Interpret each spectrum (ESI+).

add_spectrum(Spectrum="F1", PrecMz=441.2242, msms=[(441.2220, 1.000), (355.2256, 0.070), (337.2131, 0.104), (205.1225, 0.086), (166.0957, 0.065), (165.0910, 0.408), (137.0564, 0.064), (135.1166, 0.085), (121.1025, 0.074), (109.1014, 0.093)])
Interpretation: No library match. Formula: undetermined. By mass alone: 135.1166 C10H15+, 109.1014 C8H13+. Elutes at 430 s.

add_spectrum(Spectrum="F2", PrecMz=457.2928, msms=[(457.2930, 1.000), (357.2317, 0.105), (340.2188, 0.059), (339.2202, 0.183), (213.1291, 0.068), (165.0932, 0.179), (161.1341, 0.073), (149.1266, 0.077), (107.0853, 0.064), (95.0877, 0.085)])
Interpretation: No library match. Formula: undetermined. By mass alone: 107.0853 C8H11+. Elutes at 450 s.

add_spectrum(Spectrum="F3", PrecMz=430.3336, msms=[(339.2222, 0.032), (167.0882, 0.040), (166.0861, 0.494, "C9H12NO2+"), (149.0614, 0.039), (131.0510, 0.032), (121.0842, 0.116), (120.0810, 1.000, "C8H10N+"), (103.0525, 0.040), (95.0850, 0.037), (93.0692, 0.029)])
Interpretation: A weak lead: FA 18:1 amide of phenylalanine, C27H43NO3, [M+H]+. Elutes at 453 s.

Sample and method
Source: Acinonyx jubatus
MS platform: maXis
This injection: material: feces; time: DAY 20; method: C18 positive ESI maXis; health: healthy
Title: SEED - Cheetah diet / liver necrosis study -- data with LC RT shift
